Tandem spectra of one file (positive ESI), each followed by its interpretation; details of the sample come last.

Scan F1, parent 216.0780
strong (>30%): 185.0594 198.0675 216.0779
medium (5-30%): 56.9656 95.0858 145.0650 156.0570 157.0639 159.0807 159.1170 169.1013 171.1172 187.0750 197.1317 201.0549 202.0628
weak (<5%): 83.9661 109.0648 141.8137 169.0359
Neutral losses: H2O to 198.0675, C2H4O2 to 156.0570. Small ions: 109.0648 C7H9O+, 95.0858 C7H11+. Retention time: 229 s.

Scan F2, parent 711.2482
strong (>30%): 69.0341 [C4H5O+] 71.0498 [C4H7O+] 85.0289 [C4H5O2+] 195.0288 [C9H7O5+] 219.0287 [C11H7O5+] 299.0912 [C17H15O5+] 323.0910 [C19H15O5+] 367.1172 [C21H19O6+]
medium (5-30%): 129.0546 [C6H9O3+] 131.0490 [C9H7O+] 245.0435 257.0805 [C15H13O4+] 261.0392 [C13H9O6+] 269.0806 [C16H13O4+] 281.0822 [C17H13O4+] 287.0548 [C15H11O6+] 293.0809 [C18H13O4+] 335.0912 [C20H15O5+] 349.1068 [C21H17O5+] 365.1012 391.1166 403.1385 [C21H23O8+]
Likely formula C33H42O17 ([M+H]+, ion C33H43O17+). (p = 0.71). Retention time: 222 s.
Possible structures for C33H42O17 [M+H]+ (probability): CC1OC(OCC2OC(Oc3cc(O)c4c(c3)OC(c3ccccc3)CC4=O)C(OC3OC(C)C(O)C(O)C3O)C(O)C2O)C(O)C(O)C1O, p=0.39 | none of these, p=0.61

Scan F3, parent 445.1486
strong (>30%): 69.0341 [C4H5O+] 71.0498 [C4H7O+] 85.0289 [C4H5O2+] 195.0286 [C9H7O5+] 219.0286 [C11H7O5+] 237.0390 [C11H9O6+] 261.0389 [C13H9O6+] 287.0549 [C15H11O6+] 299.0910 [C17H15O5+] 323.0914 [C19H15O5+]
medium (5-30%): 129.0545 [C6H9O3+] 131.0493 [C9H7O+] 191.0339 [C10H7O4+] 207.0287 [C10H7O5+] 220.0328 262.0429 269.0439 [C15H9O5+] 281.0802 305.0635 324.0932 365.1015 [C21H17O6+ (loss of C2H8O3)] 391.1164
Tentative composition C23H25O9+. (p = 0.55). Retention time: 223 s.

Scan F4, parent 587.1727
strong (>30%): 331.1001 [C12H20NaO9+] 587.1727 [C27H32NaO13+ (precursor)]
medium (5-30%): 279.0620
weak (<5%): 193.0257 [C11H6NaO2+] 291.9863 332.1046 407.3159 428.4886 483.1126 497.4861
Likely formula C27H32O13 ([M+Na]+, ion C27H32NaO13+). Class: Flavonoids. (p = 0.86). Retention time: 223 s.
Possible structures for C27H32O13 [M+Na]+ (probability): CC1OC(OCC2OC(Oc3cc(O)c4c(c3)OC(c3ccccc3)CC4=O)C(O)C(O)C2O)C(O)C(O)C1O, p=0.48 | Pinocembrin 7-rhamnosylglucoside, CC1OC(OC2C(Oc3cc(O)c4c(c3)OC(c3ccccc3)CC4=O)OC(CO)C(O)C2O)C(O)C(O)C1O, p=0.14 | CC1OC(OC2C(O)C(CO)OC(Oc3cc(O)c4c(c3)OC(c3ccccc3)CC4=O)C2O)C(O)C(O)C1O, p=0.04 | none of these, p=0.34

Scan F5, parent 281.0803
strong (>30%): 131.0491 [C9H7O+] 177.0181 [C9H5O4+] 195.0287 281.0816 [C17H13O4+ (precursor)]
medium (5-30%): 107.0493 [C7H7O+] 114.1028 122.0965 135.0440 [C8H7O2+] 153.0180 [C7H5O4+] 165.0182 [C8H5O4+] 178.1588 183.0288 191.0338 [C10H7O4+ (loss of C7H6)] 203.0338 [C11H7O4+ (loss of C6H6)] 207.0285 217.0495 [C12H9O4+ (loss of C5H4)] 219.0286 220.1805 221.0440 237.2072 245.0442 263.0541
Tentative composition C17H13O4+. (p = 0.56). Retention time: 223 s.

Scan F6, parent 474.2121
strong (>30%): 107.0494 [C7H7O+] 301.0706 [C16H13O6+] 371.1480
medium (5-30%): 104.0710 [C4H10NO2+] 139.0388 [C7H7O3+] 165.0180 [C8H5O4+] 179.0334 [C9H7O4+] 183.0285 [C8H7O5+] 209.1170 [C12H17O3+] 235.0958 255.0654 [C15H11O4+] 297.1476 325.1432 [C20H21O4+] 353.1375
weak (<5%): 283.0615 [C16H11O5+] 302.0723
Tentative composition C25H32NO8+. (p = 0.79). Retention time: 230 s.

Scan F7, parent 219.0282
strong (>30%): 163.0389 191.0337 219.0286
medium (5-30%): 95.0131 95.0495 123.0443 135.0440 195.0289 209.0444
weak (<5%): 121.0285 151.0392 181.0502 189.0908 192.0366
Formula candidates: C11H7O5+ (score 0.56, explains 74%). The first would be C11H6O5 as [M+H]+. Under C11H7O5+: assigned ions: 191.0337 C10H7O4+, 163.0389 C9H7O3+, 135.0440 C8H7O2+, 121.0285 C7H5O2+, 95.0131 C5H3O2+. Neutral losses: CO to 191.0337. Retention time: 224 s.

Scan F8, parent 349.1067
strong (>30%): 245.0442 [C13H9O5+] 263.0546 349.1067 [C21H17O5+ (precursor)]
medium (5-30%): 69.0341 [C4H5O+] 131.0492 [C9H7O+] 135.0440 [C8H7O2+] 203.0336 [C11H7O4+] 217.0493 [C12H9O4+] 246.0481 307.0962 [C19H15O4+ (loss of C2H2O)]
weak (<5%): 221.0443 [C11H9O5+]
Likely formula C21H16O5 ([M+H]+, ion C21H17O5+). (p = 0.82). Retention time: 223 s.

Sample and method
Instrument: Q Exactive
Method: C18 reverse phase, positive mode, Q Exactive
Run type: blank
Dataset: ONR Primary - Stool and Plasma
MassIVE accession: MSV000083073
